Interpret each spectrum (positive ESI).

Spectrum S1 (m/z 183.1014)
118.968 (100%)
119.086 (90%) = C9H11+ loss of CH2O2 + H2O
113.964 (87%)
137.096 (78%) = C9H13O+ loss of CH2O2
165.091 (70%) = C10H13O2+ loss of H2O
131.974 (58%)
91.055 (51%) = C7H7+ loss of C3H8O3
123.081 (44%) = C8H11O+ loss of C2H4O2
95.086 (42%) = C7H11+ loss of C3H4O3
147.081 (35%) = C10H11O+ loss of 2 H2O
141.983 (28%)
109.101 (27%) = C8H13+ loss of C2H2O3
183.101 (26%) = C10H15O3+ precursor
72.938 (19%)
93.070 (19%) = C7H9+ loss of C3H6O3
159.969 (19%)
105.070 (18%) = C8H9+ loss of C2H6O3
81.070 (16%) = C6H9+
90.948 (13%)
95.050 (10%) = C6H7O+ loss of C4H8O2
109.065 (10%) = C7H9O+ loss of C3H6O2
79.055 (9%) = C6H7+
141.959 (9%)
100.957 (8%)
71.050 (8%) = C4H7O+
154.990 (8%)
113.060 (7%) = C6H9O2+ loss of C4H6O
123.117 (7%)
Annotation: Composition C10H15O3+; not identified further. Retention 12.1 min.

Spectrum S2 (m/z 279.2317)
219.057 (100%)
81.070 (59%) = C6H9+
95.086 (54%) = C7H11+
109.102 (23%) = C8H13+
279.231 (22%) = C18H31O2+ precursor
93.070 (12%) = C7H9+
123.117 (12%) = C9H15+
107.086 (10%) = C8H11+
121.101 (9%) = C9H13+
79.055 (9%) = C6H7+
137.133 (8%) = C10H17+
131.086 (6%) = C10H11+
135.117 (6%) = C10H15+
173.132 (5%)
149.096 (5%) = C10H13O+
149.133 (4%) = C11H17+
83.086 (4%) = C6H11+
201.046 (4%)
173.051 (4%)
119.086 (4%) = C9H11+
91.055 (4%)
159.117 (4%)
145.101 (4%)
105.070 (3%)
243.210 (3%)
151.148 (3%)
261.226 (3%)
140.034 (3%)
Annotation: Composition C18H31O2+; not identified further. Retention 12.2 min.

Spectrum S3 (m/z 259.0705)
259.072 (100%) = C9H17NaO5P+ precursor
183.055 (56%)
241.061 (52%) = C9H15NaO4P+ loss of H2O
168.068 (21%)
223.050 (19%)
196.063 (15%)
213.066 (13%) = C8H15NaO3P+ loss of CH2O2
197.071 (12%)
105.070 (11%) = C8H9+
241.196 (8%)
200.058 (8%)
169.076 (7%)
145.101 (7%)
91.055 (6%) = C7H7+
119.086 (5%) = C9H11+
161.133 (5%)
93.070 (5%) = C7H9+
147.117 (4%)
83.050 (4%) = C5H7O+
131.086 (4%)
143.086 (4%)
79.055 (3%) = C6H7+
81.071 (3%) = C6H9+
95.086 (3%) = C7H11+
117.070 (3%) = C9H9+
167.060 (3%)
171.117 (3%)
107.086 (3%) = C8H11+
Annotation: Best ion formula, uncertain: C9H17NaO5P+. This ion alone may not settle the call. Retention 12.2 min.

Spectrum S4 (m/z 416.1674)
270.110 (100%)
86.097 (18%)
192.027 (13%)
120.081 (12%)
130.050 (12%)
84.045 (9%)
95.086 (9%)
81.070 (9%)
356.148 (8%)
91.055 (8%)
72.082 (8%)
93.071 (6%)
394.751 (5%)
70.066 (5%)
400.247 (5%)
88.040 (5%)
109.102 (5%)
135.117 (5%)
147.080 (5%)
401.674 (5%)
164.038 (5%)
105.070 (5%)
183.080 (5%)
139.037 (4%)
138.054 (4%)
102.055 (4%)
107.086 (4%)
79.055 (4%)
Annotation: Mass differences fit C6H10O4 to 270.110. Low-mass fragments fit 130.050 C5H8NO3+, 120.081 C8H10N+, 95.086 C7H11+, 93.071 C7H9+, 91.055 C7H7+, 86.097 C5H12N+, 81.070 C6H9+. Often a marker: 86.097 (leucine or isoleucine immonium); isomers are possible. Ranked ion formulas (unconfirmed): C18H30N3O4S2+ (score 0.12, explains 76%). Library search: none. Retention 12.3 min.

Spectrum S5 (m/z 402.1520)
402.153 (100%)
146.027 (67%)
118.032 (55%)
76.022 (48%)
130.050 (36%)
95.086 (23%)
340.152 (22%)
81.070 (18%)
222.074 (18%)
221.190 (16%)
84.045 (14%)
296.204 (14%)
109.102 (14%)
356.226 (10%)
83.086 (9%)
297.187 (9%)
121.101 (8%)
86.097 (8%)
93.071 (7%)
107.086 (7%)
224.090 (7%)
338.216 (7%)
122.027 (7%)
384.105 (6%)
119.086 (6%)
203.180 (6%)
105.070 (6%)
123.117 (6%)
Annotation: Best ion formula, uncertain: C19H25NNaO7+. This ion alone may not settle the call. Retention 12.3 min.

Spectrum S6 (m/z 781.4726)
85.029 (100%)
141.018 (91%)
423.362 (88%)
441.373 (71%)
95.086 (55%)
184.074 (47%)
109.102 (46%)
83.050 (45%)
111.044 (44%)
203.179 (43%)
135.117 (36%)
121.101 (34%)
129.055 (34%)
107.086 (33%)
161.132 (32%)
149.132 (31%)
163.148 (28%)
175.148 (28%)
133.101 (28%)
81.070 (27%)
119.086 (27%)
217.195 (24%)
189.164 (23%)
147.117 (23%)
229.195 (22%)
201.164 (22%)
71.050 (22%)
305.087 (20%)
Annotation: Low-mass fragments fit 163.148 C12H19+, 161.132 C12H17+, 149.132 C11H17+, 147.117 C11H15+, 135.117 C10H15+, 133.101 C10H13+, 129.055 C6H9O3+, 121.101 C9H13+, 119.086 C9H11+, 111.044 C6H7O2+, 109.102 C8H13+, 107.086 C8H11+, 95.086 C7H11+, 85.029 C4H5O2+, 83.050 C5H7O+, 81.070 C6H9+, 71.050 C4H7O+. No confident formula. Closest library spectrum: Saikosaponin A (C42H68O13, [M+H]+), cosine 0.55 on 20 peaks; too weak to name it. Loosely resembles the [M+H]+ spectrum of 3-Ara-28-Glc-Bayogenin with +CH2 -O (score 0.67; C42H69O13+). Retention 12.4 min.

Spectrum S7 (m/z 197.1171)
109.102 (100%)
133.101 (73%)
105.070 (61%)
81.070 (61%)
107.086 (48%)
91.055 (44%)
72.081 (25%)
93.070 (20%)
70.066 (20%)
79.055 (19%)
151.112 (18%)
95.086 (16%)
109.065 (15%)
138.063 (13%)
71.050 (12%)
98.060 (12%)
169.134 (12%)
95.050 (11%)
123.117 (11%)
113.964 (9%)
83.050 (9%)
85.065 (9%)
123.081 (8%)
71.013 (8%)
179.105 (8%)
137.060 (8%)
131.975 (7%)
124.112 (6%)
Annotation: Mass differences fit CH2O2 to 151.112, CH2O2 + H2O to 133.101, C2H2O3 to 123.117. Low-mass fragments fit 151.112 C10H15O+, 133.101 C10H13+, 124.112 C8H14N+, 123.117 C9H15+, 123.081 C8H11O+, 109.102 C8H13+, 109.065 C7H9O+, 107.086 C8H11+, 105.070 C8H9+, 95.086 C7H11+, 95.050 C6H7O+, 93.070 C7H9+, 91.055 C7H7+, 85.065 C5H9O+, 83.050 C5H7O+, 81.070 C6H9+, 79.055 C6H7+, 72.081 C4H10N+, 71.050 C4H7O+, 71.013 C3H3O2+. Often a marker: 91.055 (benzyl or tropylium); isomers are possible. No confident formula. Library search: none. Retention 12.4 min.

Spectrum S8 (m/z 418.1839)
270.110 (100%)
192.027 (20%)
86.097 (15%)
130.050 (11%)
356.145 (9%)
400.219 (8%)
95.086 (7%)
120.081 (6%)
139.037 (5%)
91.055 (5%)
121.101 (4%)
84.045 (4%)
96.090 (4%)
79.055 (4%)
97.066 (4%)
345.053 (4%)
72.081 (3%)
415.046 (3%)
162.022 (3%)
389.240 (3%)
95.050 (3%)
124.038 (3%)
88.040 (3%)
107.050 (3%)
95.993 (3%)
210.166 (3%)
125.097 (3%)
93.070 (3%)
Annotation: Low-mass fragments fit 130.050 C5H8NO3+, 120.081 C8H10N+, 95.086 C7H11+, 86.097 C5H12N+. No confident formula. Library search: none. Retention 12.5 min.

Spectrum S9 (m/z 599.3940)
95.086 (100%) = C7H11+
109.101 (80%) = C8H13+
107.086 (72%) = C8H11+
121.101 (68%) = C9H13+
133.101 (66%) = C10H13+
135.117 (63%) = C10H15+
203.179 (57%) = C15H23+
119.086 (56%) = C9H11+
229.195 (50%) = C17H25+
175.148 (48%) = C13H19+
147.117 (48%) = C11H15+
161.132 (48%) = C12H17+
81.070 (45%) = C6H9+
189.164 (44%) = C14H21+
159.117 (43%) = C12H15+
105.070 (41%) = C8H9+
149.132 (40%) = C11H17+
93.070 (40%) = C7H9+
177.164 (37%) = C13H21+
423.362 (36%) = C30H47O+
201.164 (34%) = C15H21+
173.132 (33%) = C13H17+
215.179 (32%) = C16H23+
163.148 (31%) = C12H19+
123.117 (30%) = C9H15+
145.101 (29%) = C11H13+
187.148 (28%) = C14H19+
217.195 (28%) = C16H25+
Annotation: [M+H-2H2O]+ of C36H58O9; a weak lead is soyasapogenol B 3-O-beta-glucuronide, CC1(C)CC(O)C2(C)CCC3(C)C(=CCC4C5(C)CCC(OC6OC(C(=O)O)C(O)C(O)C6O)C(C)(CO)C5CCC43C)C2C1 or something close to it. Retention 12.6 min.
Structure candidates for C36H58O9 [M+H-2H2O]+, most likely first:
  0.24 soyasapogenol B 3-O-beta-glucuronide, CC1(C)CC(O)C2(C)CCC3(C)C(=CCC4C5(C)CCC(OC6OC(C(=O)O)C(O)C(O)C6O)C(C)(CO)C5CCC43C)C2C1
  0.76 something else

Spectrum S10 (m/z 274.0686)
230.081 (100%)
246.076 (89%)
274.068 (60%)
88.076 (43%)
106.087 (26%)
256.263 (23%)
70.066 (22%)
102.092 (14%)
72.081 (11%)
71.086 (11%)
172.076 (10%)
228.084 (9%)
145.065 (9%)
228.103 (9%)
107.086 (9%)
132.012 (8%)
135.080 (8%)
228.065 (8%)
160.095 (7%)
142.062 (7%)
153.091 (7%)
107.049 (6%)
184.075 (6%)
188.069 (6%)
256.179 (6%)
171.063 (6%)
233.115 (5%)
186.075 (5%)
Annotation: Low-mass fragments fit 135.080 C9H11O+, 107.086 C8H11+, 107.049 C7H7O+, 106.087 C4H12NO2+, 102.092 C5H12NO+, 88.076 C4H10NO+, 72.081 C4H10N+, 71.086 C5H11+. No confident formula. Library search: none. Retention 12.6 min.

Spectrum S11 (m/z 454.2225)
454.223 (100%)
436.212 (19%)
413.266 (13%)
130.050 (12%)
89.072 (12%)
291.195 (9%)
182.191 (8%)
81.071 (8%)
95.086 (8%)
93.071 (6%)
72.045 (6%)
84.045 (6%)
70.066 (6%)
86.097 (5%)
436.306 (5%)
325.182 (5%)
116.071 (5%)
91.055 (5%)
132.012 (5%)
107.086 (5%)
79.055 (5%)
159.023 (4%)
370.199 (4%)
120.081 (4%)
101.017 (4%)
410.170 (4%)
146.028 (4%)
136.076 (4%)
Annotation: Mass differences fit H2O to 436.212. Low-mass fragments fit 136.076 C8H10NO+, 130.050 C5H8NO3+, 120.081 C8H10N+, 116.071 C5H10NO2+, 107.086 C8H11+, 95.086 C7H11+, 86.097 C5H12N+, 84.045 C4H6NO+. Often a marker: 136.076 (tyrosine immonium), 120.081 (phenylalanine immonium), 86.097 (leucine or isoleucine immonium); isomers are possible. No confident formula. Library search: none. Retention 12.6 min.

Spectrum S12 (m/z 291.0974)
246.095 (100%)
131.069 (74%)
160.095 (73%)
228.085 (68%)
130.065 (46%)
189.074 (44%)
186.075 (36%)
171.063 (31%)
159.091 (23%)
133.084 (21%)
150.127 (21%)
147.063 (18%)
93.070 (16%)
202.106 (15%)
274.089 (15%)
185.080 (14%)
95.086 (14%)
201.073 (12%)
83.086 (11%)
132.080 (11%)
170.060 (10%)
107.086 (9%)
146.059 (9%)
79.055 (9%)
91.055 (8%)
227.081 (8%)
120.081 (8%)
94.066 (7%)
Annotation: Low-mass fragments fit 159.091 C10H11N2+, 130.065 C9H8N+, 120.081 C8H10N+, 107.086 C8H11+, 95.086 C7H11+, 94.066 C6H8N+, 93.070 C7H9+, 91.055 C7H7+, 83.086 C6H11+, 79.055 C6H7+. Often a marker: 159.091 (tryptophan immonium), 130.065 (indole methylene); isomers are possible. No confident formula. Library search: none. Retention 12.6 min.

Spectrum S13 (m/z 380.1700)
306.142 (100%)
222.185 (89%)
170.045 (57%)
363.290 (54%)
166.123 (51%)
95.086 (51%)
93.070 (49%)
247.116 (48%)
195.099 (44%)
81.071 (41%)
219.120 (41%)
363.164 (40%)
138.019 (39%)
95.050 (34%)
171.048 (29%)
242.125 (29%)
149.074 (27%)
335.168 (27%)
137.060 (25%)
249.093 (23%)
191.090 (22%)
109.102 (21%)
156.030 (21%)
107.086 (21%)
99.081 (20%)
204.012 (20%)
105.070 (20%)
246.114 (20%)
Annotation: Best ion formula, uncertain: C19H26NO7+. Retention 12.7 min.

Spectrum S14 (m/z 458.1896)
458.189 (100%) = C21H29N3NaO7+ precursor
327.095 (57%) = C15H16N2NaO5+
417.172 (45%)
269.112 (44%) = C10H18N2NaO5+
255.110 (32%) = C12H17NO5+•
345.106 (32%) = C15H18N2NaO6+
277.217 (26%) = C18H29O2+
156.027 (24%) = C4H7NNaO4+
130.050 (20%) = C5H8NO3+
81.070 (17%) = C6H9+
95.086 (17%) = C7H11+
352.228 (13%)
105.070 (12%) = C8H9+
86.097 (12%) = C5H12N+
236.090 (11%) = C10H15NNaO4+
93.071 (10%) = C7H9+
83.086 (10%) = C6H11+
84.045 (10%) = C4H6NO+
440.247 (10%)
230.079 (9%) = C11H13NNaO3+
154.084 (8%) = C6H13NNaO2+
79.055 (8%) = C6H7+
109.101 (8%) = C8H13+
107.086 (8%) = C8H11+
91.055 (8%) = C7H7+
123.042 (8%) = C5H8NaO2+
122.027 (8%)
120.080 (8%) = C8H10N+
Annotation: Best ion formula, uncertain: C21H29N3NaO7+. Retention 12.7 min.

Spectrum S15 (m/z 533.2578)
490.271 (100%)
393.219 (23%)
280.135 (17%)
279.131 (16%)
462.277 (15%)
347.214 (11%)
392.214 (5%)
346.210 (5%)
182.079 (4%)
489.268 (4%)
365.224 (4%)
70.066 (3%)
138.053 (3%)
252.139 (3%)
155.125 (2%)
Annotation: Best ion formula, uncertain: C24H38N4NaO8+. This ion alone may not settle the call. Much of the strong signal is not assigned to this ion. Retention 12.7 min.

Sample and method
Organism: Streptomyces pratensis
MS platform: Q Exactive
Sample metadata: extract: PBS; genotype: wild type; medium: SY
Title: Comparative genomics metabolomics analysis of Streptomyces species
